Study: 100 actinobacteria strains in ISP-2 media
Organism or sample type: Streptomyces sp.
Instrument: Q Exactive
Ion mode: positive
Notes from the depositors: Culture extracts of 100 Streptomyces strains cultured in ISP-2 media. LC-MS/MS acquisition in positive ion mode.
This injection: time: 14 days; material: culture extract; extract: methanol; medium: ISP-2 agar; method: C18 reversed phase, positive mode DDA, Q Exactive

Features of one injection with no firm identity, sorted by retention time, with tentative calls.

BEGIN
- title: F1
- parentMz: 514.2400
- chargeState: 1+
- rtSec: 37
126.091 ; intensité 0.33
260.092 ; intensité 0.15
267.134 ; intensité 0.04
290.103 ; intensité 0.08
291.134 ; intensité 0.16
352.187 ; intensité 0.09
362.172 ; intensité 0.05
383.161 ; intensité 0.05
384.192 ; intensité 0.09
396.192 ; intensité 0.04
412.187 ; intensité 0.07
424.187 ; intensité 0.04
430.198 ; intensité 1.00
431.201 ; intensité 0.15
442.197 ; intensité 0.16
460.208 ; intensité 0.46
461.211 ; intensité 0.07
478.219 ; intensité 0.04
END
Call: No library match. Formula candidates: C23H36N3O10+ (100% of fragment height). Losses from the precursor: 3 H2O to 460.208. Fragments with one fitting formula: 126.091 C7H12NO+.

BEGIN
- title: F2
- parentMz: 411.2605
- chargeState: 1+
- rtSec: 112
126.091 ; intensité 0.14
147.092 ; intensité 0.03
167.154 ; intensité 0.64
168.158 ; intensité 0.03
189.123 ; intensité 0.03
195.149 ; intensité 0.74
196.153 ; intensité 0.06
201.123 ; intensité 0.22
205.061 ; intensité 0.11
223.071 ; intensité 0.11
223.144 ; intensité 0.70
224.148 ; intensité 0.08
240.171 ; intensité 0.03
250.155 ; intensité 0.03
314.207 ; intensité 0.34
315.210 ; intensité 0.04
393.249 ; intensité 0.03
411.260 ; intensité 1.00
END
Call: Ion C20H35N4O5+, likely [M+H]+ of C20H34N4O5; structure open. (p = 0.78).
Annotated peaks: m/z 126.091 C7H12NO+; m/z 147.092 C9H11N2+; m/z 167.154 C10H19N2+; m/z 189.123 C8H17N2O3+; m/z 195.149 C11H19N2O+; m/z 201.123 C9H17N2O3+; m/z 205.061 C10H9N2O3+; m/z 223.071 C10H11N2O4+; m/z 223.144 C12H19N2O2+; m/z 250.155 C13H20N3O2+; m/z 314.207 C15H28N3O4+ (loss of C5H7NO); m/z 393.249 C20H33N4O4+ (loss of H2O); m/z 411.260 C20H35N4O5+ (precursor)

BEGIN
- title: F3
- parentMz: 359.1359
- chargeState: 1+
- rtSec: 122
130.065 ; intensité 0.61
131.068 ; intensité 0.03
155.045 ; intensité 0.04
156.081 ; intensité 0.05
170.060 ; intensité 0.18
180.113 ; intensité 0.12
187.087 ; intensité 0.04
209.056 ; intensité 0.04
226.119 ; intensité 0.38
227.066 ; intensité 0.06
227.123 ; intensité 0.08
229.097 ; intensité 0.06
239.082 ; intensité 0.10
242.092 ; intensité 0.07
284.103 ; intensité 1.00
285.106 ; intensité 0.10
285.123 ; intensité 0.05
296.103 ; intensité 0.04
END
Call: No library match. Formula candidates: C17H19N4O5+ (91% of fragment height). Losses from the precursor: C2H5NO2 to 284.103. Fragments with one fitting formula: 156.081 C11H10N+, 130.065 C9H8N+. Often a marker: 130.065 (indole methylene); isomers are possible.
